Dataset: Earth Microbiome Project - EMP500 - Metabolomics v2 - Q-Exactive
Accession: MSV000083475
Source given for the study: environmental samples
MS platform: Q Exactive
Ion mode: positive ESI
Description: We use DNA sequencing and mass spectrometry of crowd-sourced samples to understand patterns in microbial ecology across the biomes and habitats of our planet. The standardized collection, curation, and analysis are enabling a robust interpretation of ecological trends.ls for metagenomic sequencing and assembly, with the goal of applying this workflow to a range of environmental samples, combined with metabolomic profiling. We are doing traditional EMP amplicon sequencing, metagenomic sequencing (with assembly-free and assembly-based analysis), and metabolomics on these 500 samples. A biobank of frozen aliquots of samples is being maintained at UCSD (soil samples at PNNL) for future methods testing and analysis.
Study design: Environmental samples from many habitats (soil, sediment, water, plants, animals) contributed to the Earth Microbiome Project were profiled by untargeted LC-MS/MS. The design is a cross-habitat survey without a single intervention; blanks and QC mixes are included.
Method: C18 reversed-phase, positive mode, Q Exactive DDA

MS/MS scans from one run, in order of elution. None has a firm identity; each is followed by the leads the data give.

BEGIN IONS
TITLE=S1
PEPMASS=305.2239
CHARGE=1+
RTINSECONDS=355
305.2211 24 C18H34KO+ (precursor)
287.2132 100 C18H32K+ (loss of H2O)
149.1327 4 C11H17+
135.1167 8 C10H15+
121.1013 8 C9H13+
119.0855 5
109.1012 18 C8H13+
107.0854 5 C8H11+
95.0855 4 C7H11+
93.0698 5 C7H9+
90.9766 4
81.0700 6 C6H9+
69.0700 12 C5H9+
67.0545 12 C5H7+
END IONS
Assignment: Tentative composition C18H34KO+. Another ion of the same compound would help confirm this. Confidence 0.80.

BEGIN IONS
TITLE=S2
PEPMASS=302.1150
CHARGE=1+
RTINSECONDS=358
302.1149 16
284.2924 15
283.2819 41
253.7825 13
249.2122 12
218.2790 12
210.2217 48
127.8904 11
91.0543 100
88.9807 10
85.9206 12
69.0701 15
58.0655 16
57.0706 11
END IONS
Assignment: The ion is C18H17NNaO2+. Another ion of the same compound would help confirm this.

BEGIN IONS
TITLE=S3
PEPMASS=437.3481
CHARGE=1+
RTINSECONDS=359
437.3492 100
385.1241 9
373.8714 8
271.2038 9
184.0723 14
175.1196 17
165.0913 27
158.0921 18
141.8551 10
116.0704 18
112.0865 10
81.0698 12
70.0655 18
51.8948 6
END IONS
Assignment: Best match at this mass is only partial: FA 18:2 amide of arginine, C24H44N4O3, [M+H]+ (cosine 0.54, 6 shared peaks). Ranked ion formulas (unconfirmed): C24H45N4O3+ (score 0.34, explains 52%). Fragments with one fitting formula: 165.0913 C10H13O2+, 158.0921 C6H12N3O2+, 116.0704 C5H10NO2+, 112.0865 C5H10N3+, 81.0698 C6H9+, 70.0655 C4H8N+. Possible markers: 70.0655 (proline immonium).
